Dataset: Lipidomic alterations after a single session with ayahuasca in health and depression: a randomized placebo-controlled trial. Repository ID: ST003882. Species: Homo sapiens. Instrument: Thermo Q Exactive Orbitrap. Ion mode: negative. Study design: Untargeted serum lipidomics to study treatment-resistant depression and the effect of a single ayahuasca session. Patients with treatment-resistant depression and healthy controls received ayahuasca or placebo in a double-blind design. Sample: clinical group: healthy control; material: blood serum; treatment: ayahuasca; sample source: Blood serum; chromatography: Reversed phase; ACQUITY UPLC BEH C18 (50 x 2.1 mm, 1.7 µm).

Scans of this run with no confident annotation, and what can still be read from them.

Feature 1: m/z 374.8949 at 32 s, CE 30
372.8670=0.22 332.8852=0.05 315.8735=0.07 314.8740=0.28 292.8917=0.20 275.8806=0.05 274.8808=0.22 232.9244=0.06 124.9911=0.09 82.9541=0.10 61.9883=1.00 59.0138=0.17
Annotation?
Likely inorganic or metal-containing ion.

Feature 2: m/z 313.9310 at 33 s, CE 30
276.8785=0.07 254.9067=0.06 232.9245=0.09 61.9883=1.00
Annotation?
Probably not a sample metabolite as such: salt cluster ion, C2H8NO8SNa3K-.

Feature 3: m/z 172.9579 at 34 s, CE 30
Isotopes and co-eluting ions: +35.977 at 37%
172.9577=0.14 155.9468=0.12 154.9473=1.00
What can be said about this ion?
Neutral losses: H2O to 154.9473. Formula candidates: C5H2ClN2OS- (57% of fragment height).

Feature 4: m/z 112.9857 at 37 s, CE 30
112.9856=0.05[precursor] 68.9957=1.00[CF3- (loss of CO2)]
What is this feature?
Tentatively Trifluoroacetic acid, O=C(O)C(F)(F)F (C2HF3O2, [M-H]-). Likely class: Carboxylic acids and derivatives.
Possible structures for C2HF3O2 [M-H]- (probability): Trifluoroacetic acid, O=C(O)C(F)(F)F, p=0.69 | other, p=0.31

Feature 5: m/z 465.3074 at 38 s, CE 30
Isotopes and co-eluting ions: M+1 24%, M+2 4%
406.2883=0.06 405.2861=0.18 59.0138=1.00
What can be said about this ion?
Neutral losses: C2H4O2 to 405.2861. Low-mass fragments fit 59.0138 C2H3O2-.

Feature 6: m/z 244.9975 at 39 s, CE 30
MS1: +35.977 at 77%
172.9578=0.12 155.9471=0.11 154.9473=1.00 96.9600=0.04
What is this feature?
Likely inorganic or metal-containing ion.

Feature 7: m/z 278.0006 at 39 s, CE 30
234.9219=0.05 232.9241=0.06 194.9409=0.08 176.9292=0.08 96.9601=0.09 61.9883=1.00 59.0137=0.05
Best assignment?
Formula candidates: C7H9N3O5PS- (55% of fragment height).

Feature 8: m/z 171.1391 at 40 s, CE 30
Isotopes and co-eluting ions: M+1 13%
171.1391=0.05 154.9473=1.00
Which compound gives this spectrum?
C10H19O2-; most likely C10H20O2 as [M-H]-. No structure assigned. Some main peaks are unassigned, so the spectrum may be mixed.

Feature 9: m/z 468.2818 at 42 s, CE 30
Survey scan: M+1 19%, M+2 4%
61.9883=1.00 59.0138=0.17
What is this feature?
Low-mass fragments fit 59.0138 C2H3O2-. Formula candidates: C21H42NO10- (64% of fragment height).

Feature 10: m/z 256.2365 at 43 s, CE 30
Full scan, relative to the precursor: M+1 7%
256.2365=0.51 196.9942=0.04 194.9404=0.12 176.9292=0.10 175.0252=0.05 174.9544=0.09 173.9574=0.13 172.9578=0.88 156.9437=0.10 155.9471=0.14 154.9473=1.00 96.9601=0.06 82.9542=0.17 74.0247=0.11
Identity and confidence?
Likely inorganic or metal-containing ion.

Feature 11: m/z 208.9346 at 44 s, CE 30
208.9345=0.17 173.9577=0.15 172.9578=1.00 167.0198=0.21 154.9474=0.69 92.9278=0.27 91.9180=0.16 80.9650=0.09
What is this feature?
Likely inorganic or metal-containing ion.

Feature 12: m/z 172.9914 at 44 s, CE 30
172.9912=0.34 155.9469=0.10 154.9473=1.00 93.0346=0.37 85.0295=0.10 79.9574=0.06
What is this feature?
Composition C6H5O4S-; not identified further. Some main peaks are unassigned, so the spectrum may be mixed. The spectrum may be mixed.

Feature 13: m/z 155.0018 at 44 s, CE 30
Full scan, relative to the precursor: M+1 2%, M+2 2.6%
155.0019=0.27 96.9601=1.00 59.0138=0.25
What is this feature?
Formula candidates: C3H7O5S- (78% of fragment height). Top candidate: [M-H]- of C3H8O5S. Assuming C3H7O5S-: assigned ions: 96.9601 HO4S-, 59.0138 C2H3O2-.

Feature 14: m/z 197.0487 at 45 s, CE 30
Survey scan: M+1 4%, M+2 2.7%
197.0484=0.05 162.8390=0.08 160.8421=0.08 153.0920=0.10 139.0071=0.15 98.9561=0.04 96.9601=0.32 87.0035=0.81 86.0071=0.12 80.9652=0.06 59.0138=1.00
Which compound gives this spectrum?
Low-mass fragments fit 59.0138 C2H3O2-.

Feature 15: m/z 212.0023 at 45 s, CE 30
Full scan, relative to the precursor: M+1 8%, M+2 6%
212.0023=1.00[precursor] 174.9546=0.04 172.9582=0.10 154.9471=0.09 154.9185=0.25 133.0659=0.47 132.0454=0.24[C8H6NO- (loss of SO3)] 96.9601=0.37[HO4S- hydrogen sulfate] 94.9250=0.11 92.9280=0.22 92.0504=0.04[C6H6N- (loss of C2O4S)] 80.9651=0.64[HO3S- (loss of C8H5NO)] 79.9574=0.87
What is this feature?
[M-H]- of C8H7NO4S, probably Indoxyl sulfate, O=S(=O)(O)Oc1c[nH]c2ccccc12. Likely class: Organic sulfuric acids and derivatives.
Possible structures for C8H7NO4S [M-H]- (probability): Indoxyl sulfate, O=S(=O)(O)Oc1c[nH]c2ccccc12, p=0.80 | other, p=0.20

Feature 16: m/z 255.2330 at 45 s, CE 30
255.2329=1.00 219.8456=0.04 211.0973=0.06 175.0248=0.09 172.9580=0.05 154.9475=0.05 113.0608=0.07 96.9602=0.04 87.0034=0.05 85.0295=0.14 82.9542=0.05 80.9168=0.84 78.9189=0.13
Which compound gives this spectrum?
Composition C16H31O2-; not identified further. A better scan would help confirm this. The spectrum may be mixed.
